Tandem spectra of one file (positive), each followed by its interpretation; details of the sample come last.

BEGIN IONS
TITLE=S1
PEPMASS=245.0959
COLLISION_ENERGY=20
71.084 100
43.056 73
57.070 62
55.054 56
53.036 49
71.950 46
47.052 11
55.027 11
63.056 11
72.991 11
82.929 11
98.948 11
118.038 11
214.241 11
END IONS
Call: Formula candidates: C6H17N2O8+ (73% of fragment height); C10H17N2O3S+ (73% of fragment height). Fragments with one fitting formula: 72.991 C2HO3+, 71.084 C5H11+, 57.070 C4H9+, 55.054 C4H7+, 55.027 C2H3N2+, 43.056 C3H7+. The spectrum may be mixed. Elutes at 27.8 min.

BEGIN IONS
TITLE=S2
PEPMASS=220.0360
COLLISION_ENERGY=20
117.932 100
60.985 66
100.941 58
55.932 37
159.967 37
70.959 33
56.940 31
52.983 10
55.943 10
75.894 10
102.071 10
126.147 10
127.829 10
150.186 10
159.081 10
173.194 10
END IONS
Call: Likely inorganic or metal-containing ion. (p = 0.65). Elutes at 27.8 min.

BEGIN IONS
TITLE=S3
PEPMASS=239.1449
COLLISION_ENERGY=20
45.032 100 C2H5O+
119.986 15
46.035 15
162.971 8
46.908 2
124.023 2
158.052 2
198.923 2
END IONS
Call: Tentatively pentaethylene glycol, OCCOCCOCCOCCOCCO (C10H22O6, [M+H]+). This scan alone may not settle the call. (p = 0.58). Elutes at 27.8 min.
Candidates for C10H22O6 [M+H]+, with the chance of each: pentaethylene glycol, OCCOCCOCCOCCOCCO, p=0.58 | something else, p=0.42

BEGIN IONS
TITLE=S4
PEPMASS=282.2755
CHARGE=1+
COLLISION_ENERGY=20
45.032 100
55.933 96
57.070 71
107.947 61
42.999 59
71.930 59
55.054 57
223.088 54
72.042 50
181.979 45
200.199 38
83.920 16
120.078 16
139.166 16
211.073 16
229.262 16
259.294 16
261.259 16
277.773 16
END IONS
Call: Ion formula C18H36NO+; adduct and structure open. This scan alone may not settle the call. Much of the strong signal is not assigned to this ion. Elutes at 27.8 min.

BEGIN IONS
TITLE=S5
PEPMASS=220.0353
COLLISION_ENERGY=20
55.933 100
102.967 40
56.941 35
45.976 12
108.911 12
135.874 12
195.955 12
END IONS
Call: Likely inorganic or metal-containing ion. (p = 0.65). Elutes at 27.8 min.

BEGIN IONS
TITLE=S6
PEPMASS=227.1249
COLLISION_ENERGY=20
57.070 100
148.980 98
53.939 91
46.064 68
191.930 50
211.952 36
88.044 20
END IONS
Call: Fragments with one fitting formula: 57.070 C4H9+, 46.064 C2H8N+. Elutes at 27.8 min.

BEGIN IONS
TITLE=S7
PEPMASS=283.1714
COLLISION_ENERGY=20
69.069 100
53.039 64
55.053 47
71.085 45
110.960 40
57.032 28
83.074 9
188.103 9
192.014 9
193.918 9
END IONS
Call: Formula candidates: C16H27O2S+ (67% of fragment height); C12H27O7+ (72% of fragment height). Fragments with one fitting formula: 71.085 C5H11+, 69.069 C5H9+, 57.032 C3H5O+, 55.053 C4H7+, 53.039 C4H5+. Elutes at 27.8 min.

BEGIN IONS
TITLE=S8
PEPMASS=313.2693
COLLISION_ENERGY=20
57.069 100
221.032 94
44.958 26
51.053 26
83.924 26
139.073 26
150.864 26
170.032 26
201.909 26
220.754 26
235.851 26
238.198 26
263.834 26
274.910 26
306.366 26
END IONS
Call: Ion formula C19H37O3+; adduct and structure open. This scan alone may not settle the call. Much of the strong signal is not assigned to this ion. Elutes at 27.8 min.

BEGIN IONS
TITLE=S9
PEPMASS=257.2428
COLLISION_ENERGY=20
43.054 100 C3H7+
45.032 53 C2H5O+
78.956 14
126.953 14
137.915 14
139.118 14
END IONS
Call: Ion formula probably C16H33O2+. This scan alone may not settle the call. (p = 0.71) The spectrum may be mixed. Elutes at 27.8 min.
Candidates for C16H32O2 [M+H]+, with the chance of each: Palmitic acid, CCCCCCCCCCCCCCCC(=O)O, p=0.30 | Octyl octanoate, CCCCCCCCOC(=O)CCCCCCC, p=0.03 | something else, p=0.67

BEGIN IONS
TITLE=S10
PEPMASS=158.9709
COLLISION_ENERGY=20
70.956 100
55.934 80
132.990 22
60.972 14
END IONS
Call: Likely inorganic or metal-containing ion. (p = 0.65). Elutes at 27.8 min.

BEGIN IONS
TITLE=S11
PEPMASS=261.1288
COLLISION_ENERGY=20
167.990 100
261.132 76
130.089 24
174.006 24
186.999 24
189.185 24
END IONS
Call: Ion formula C10H22NaO6+; adduct and structure open. Another ion of the same compound would help confirm this. Much of the strong signal is not assigned to this ion. Elutes at 27.8 min.

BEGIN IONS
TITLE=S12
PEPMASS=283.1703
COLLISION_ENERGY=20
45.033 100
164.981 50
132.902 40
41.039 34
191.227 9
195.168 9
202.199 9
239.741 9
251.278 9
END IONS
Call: Fragments with one fitting formula: 45.033 C2H5O+, 41.039 C3H5+. The spectrum may be mixed. Elutes at 27.8 min.

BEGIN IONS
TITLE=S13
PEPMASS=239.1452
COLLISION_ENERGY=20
45.033 100 C2H5O+
198.967 10
149.981 9
209.207 2
72.087 2
214.885 2
223.269 2
237.156 2
END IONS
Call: Tentatively pentaethylene glycol, OCCOCCOCCOCCOCCO (C10H22O6, [M+H]+). This scan alone may not settle the call. (p = 0.59). Elutes at 27.8 min.
Candidates for C10H22O6 [M+H]+, with the chance of each: pentaethylene glycol, OCCOCCOCCOCCOCCO, p=0.59 | something else, p=0.41

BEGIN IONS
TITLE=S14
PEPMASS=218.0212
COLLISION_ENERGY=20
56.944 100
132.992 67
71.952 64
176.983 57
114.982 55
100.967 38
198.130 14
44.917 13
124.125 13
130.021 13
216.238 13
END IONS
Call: Likely inorganic or metal-containing ion. (p = 0.65). Elutes at 27.8 min.

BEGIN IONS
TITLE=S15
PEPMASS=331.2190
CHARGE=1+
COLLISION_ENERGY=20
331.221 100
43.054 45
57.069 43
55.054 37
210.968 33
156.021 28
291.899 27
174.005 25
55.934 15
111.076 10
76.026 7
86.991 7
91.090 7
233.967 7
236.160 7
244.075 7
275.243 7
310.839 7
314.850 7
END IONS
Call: Fragments with one fitting formula: 57.069 C4H9+, 55.054 C4H7+, 43.054 C3H7+. Elutes at 27.8 min.

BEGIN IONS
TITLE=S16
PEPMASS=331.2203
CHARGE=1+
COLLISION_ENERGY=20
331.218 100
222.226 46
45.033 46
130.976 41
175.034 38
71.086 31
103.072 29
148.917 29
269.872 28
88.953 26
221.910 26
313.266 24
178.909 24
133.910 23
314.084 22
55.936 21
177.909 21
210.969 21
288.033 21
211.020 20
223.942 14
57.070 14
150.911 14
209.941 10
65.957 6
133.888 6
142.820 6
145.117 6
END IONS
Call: Fragments with one fitting formula: 71.086 C5H11+, 57.070 C4H9+, 45.033 C2H5O+. Elutes at 27.8 min.

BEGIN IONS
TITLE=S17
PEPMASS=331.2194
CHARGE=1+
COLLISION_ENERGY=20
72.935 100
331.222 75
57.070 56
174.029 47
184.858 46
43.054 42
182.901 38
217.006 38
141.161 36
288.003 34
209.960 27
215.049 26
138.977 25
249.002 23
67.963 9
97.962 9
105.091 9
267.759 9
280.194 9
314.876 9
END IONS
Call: Fragments with one fitting formula: 105.091 C5H13O2+, 57.070 C4H9+, 43.054 C3H7+. Elutes at 27.8 min.

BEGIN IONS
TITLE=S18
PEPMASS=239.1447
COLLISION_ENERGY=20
45.033 100 C2H5O+
55.054 20 C4H7+
89.057 16
179.969 11
100.103 4
121.835 4
137.849 4
140.128 4
172.021 4
END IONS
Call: Tentatively pentaethylene glycol, OCCOCCOCCOCCOCCO (C10H22O6, [M+H]+). This scan alone may not settle the call. (p = 0.58). Elutes at 27.8 min.
Candidates for C10H22O6 [M+H]+, with the chance of each: pentaethylene glycol, OCCOCCOCCOCCOCCO, p=0.58 | something else, p=0.42

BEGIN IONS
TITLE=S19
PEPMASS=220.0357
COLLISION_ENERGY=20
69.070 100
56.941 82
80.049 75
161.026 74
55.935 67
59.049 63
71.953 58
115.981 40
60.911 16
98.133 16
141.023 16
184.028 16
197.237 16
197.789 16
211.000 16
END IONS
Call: Likely inorganic or metal-containing ion. This scan alone may not settle the call. (p = 0.78). Elutes at 27.8 min.

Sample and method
Organism or sample type: Homo sapiens
MS platform: Bruker TIMS tof MS
Study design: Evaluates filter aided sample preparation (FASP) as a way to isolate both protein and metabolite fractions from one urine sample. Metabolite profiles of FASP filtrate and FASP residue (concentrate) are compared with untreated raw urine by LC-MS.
Sample: extract: untreated raw urine; material: urine; factor: Metabolite peak Area; chromatography: Reversed phase; Bruker Intensity Solo 1.8 C18-2 (2.1 × 100 mm 1.8 μm 90 Å); sample source: Urine
Study: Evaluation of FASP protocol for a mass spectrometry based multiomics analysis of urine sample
